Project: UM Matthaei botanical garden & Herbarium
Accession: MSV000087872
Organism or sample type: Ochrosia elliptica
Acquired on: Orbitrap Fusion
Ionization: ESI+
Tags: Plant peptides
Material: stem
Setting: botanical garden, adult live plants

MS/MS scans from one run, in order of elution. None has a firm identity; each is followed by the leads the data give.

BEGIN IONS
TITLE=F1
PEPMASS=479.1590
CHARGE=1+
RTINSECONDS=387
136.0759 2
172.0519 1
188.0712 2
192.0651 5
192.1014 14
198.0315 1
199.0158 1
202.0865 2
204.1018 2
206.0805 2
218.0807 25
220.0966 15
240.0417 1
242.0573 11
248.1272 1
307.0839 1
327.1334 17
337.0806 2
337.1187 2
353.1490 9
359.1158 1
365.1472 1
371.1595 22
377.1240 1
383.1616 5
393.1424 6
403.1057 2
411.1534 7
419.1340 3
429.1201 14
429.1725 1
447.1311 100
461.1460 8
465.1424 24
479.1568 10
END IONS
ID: Formula candidates: C22H28N2O8P+ 0.16.

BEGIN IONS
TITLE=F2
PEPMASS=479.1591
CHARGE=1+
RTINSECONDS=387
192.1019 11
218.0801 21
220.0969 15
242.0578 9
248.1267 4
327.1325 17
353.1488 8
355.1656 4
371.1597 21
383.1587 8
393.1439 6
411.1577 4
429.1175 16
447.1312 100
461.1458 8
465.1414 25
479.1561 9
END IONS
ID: Formula candidates: C22H28N2O8P+ 0.22.

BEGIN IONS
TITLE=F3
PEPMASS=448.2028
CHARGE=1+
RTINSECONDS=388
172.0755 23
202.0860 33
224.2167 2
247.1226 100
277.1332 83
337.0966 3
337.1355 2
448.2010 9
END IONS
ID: Formula candidates: C29H26N3O2+ 0.13.

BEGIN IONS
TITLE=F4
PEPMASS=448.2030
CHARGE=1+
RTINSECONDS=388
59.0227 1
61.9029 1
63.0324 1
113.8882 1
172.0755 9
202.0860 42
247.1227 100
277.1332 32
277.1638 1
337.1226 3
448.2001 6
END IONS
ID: Formula candidates: C29H26N3O2+ 0.22.

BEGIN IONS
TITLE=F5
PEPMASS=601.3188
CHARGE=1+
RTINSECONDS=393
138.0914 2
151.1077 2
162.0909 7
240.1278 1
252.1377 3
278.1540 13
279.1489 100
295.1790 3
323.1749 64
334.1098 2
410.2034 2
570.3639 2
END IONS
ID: No annotation.

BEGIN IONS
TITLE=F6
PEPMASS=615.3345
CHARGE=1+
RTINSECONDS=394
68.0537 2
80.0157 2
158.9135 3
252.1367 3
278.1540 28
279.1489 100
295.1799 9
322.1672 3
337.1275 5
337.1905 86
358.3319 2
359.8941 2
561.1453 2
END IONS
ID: No confident match or formula.

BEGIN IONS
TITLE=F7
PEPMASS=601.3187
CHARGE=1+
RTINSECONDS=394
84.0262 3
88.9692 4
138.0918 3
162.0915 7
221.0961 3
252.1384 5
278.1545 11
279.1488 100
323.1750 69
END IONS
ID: No confident match or formula.

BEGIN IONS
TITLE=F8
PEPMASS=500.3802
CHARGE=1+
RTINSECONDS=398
57.0342 9 C3H5O+
59.0499 100 C3H7O+
89.9323 3
115.0752 3
117.0911 63 C6H13O2+
175.1329 21 C9H19O3+
233.1739 5 C12H25O4+
337.1187 5
337.1585 9
400.8046 3
END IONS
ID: Likely PPG (8), CC(O)COC(C)COC(C)COC(C)COC(C)COC(C)COC(C)COC(C)CO (C24H50O9, [M+NH4]+). Class: Organooxygen compounds. Estimated probability 0.72.
Possible structures for C24H50O9 [M+NH4]+ (probability): PPG (8), CC(O)COC(C)COC(C)COC(C)COC(C)COC(C)COC(C)COC(C)CO 0.72 | CC(O)COC(C)COC(C)COC(C)COCC(C)OCC(C)OCC(C)OCC(C)O 0.06 | something else 0.22

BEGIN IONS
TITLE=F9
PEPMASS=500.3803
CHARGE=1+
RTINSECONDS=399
57.0342 7 C3H5O+
59.0499 100 C3H7O+
72.0509 2
92.9885 3
96.9692 2
99.0808 3
115.0754 4
117.0912 62 C6H13O2+
175.1327 28 C9H19O3+
233.1743 9 C12H25O4+
END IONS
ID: Likely PPG (8), CC(O)COC(C)COC(C)COC(C)COC(C)COC(C)COC(C)COC(C)CO (C24H50O9, [M+NH4]+). Class: Organooxygen compounds. Estimated probability 0.72.
Possible structures for C24H50O9 [M+NH4]+ (probability): PPG (8), CC(O)COC(C)COC(C)COC(C)COC(C)COC(C)COC(C)COC(C)CO 0.72 | CC(O)COC(C)COC(C)COC(C)COCC(C)OCC(C)OCC(C)OCC(C)O 0.06 | something else 0.22

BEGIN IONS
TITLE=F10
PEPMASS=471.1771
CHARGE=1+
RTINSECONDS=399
138.0910 10 C8H12NO+
204.0649 3
240.1228 6 C12H18NO4+
257.0921 7 C14H13N2O3+
312.2980 2
337.1272 4 C17H21O7+
337.1635 5
337.2287 3
379.1302 4 C21H19N2O5+
407.1239 8 C22H19N2O6+
408.1319 3
411.1542 38 C22H23N2O6+
439.1497 100 C23H23N2O7+
440.1576 78 C23H24N2O7+•
471.1764 32 C24H27N2O8+ precursor
END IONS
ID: C24H27N2O8+; most likely C24H26N2O8 as [M+H]+. No structure assigned. Estimated probability 0.84.

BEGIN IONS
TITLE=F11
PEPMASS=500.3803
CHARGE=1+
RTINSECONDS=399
57.0342 5 C3H5O+
59.0499 100 C3H7O+
99.0806 3
115.0757 7 C6H11O2+
117.0911 59 C6H13O2+
175.1329 20 C9H19O3+
198.7856 3
233.1754 7 C12H25O4+
304.9835 3
END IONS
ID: Likely PPG (8), CC(O)COC(C)COC(C)COC(C)COC(C)COC(C)COC(C)COC(C)CO (C24H50O9, [M+NH4]+). Class: Organooxygen compounds. Estimated probability 0.72.
Possible structures for C24H50O9 [M+NH4]+ (probability): PPG (8), CC(O)COC(C)COC(C)COC(C)COC(C)COC(C)COC(C)COC(C)CO 0.72 | CC(O)COC(C)COC(C)COC(C)COCC(C)OCC(C)OCC(C)OCC(C)O 0.06 | something else 0.22

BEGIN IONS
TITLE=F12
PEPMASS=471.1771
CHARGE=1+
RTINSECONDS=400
138.0911 6 C8H12NO+
180.9331 5
204.0643 7
257.0911 7 C14H13N2O3+
337.1473 9
337.1847 10
366.8258 5
369.6962 5
407.1224 8 C22H19N2O6+
411.1540 44 C22H23N2O6+
439.1495 100 C23H23N2O7+
440.1571 98 C23H24N2O7+•
443.1802 5 C23H27N2O7+
471.1763 38 C24H27N2O8+ precursor
END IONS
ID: C24H27N2O8+; most likely C24H26N2O8 as [M+H]+. No structure assigned. Estimated probability 0.83.

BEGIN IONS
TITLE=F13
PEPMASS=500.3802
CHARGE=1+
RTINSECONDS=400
57.0342 9 C3H5O+
59.0499 100 C3H7O+
61.0609 3
115.0756 4 C6H11O2+
117.0911 68 C6H13O2+
132.0383 3
175.1327 20 C9H19O3+
233.1743 12 C12H25O4+
265.7509 4
337.1280 5
337.1642 9
486.8878 5
END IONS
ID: Likely PPG (8), CC(O)COC(C)COC(C)COC(C)COC(C)COC(C)COC(C)COC(C)CO (C24H50O9, [M+NH4]+). Class: Organooxygen compounds. Estimated probability 0.72.
Possible structures for C24H50O9 [M+NH4]+ (probability): PPG (8), CC(O)COC(C)COC(C)COC(C)COC(C)COC(C)COC(C)COC(C)CO 0.72 | CC(O)COC(C)COC(C)COC(C)COCC(C)OCC(C)OCC(C)OCC(C)O 0.06 | something else 0.22

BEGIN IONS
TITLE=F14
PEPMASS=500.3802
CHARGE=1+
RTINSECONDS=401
57.0343 6 C3H5O+
59.0499 100 C3H7O+
115.0759 5 C6H11O2+
117.0911 52 C6H13O2+
138.8961 4
175.1332 23 C9H19O3+
185.1255 3
233.1752 11 C12H25O4+
337.1205 6
337.1576 8
462.0447 4
END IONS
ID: Likely PPG (8), CC(O)COC(C)COC(C)COC(C)COC(C)COC(C)COC(C)COC(C)CO (C24H50O9, [M+NH4]+). Class: Organooxygen compounds. Estimated probability 0.72.
Possible structures for C24H50O9 [M+NH4]+ (probability): PPG (8), CC(O)COC(C)COC(C)COC(C)COC(C)COC(C)COC(C)COC(C)CO 0.72 | CC(O)COC(C)COC(C)COC(C)COCC(C)OCC(C)OCC(C)OCC(C)O 0.06 | something else 0.22

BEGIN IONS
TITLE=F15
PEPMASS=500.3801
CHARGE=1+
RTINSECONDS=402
54.9183 4
57.0343 6 C3H5O+
59.0499 100 C3H7O+
60.0118 4
115.0752 4 C6H11O2+
117.0912 52 C6H13O2+
175.1330 20 C9H19O3+
225.0426 6
233.1740 6 C12H25O4+
262.2339 5
305.7249 5
337.1479 14
END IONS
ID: Likely PPG (8), CC(O)COC(C)COC(C)COC(C)COC(C)COC(C)COC(C)COC(C)CO (C24H50O9, [M+NH4]+). Class: Organooxygen compounds. Estimated probability 0.71.
Possible structures for C24H50O9 [M+NH4]+ (probability): PPG (8), CC(O)COC(C)COC(C)COC(C)COC(C)COC(C)COC(C)COC(C)CO 0.71 | CC(O)COC(C)COC(C)COC(C)COCC(C)OCC(C)OCC(C)OCC(C)O 0.06 | something else 0.23

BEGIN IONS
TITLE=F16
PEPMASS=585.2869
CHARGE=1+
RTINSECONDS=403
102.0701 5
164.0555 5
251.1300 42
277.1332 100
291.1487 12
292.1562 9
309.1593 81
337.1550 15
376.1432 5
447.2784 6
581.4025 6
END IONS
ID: Best ion formula, uncertain: C27H46NaO12+. This ion alone may not settle the call. Much of the strong signal is not assigned to this ion.
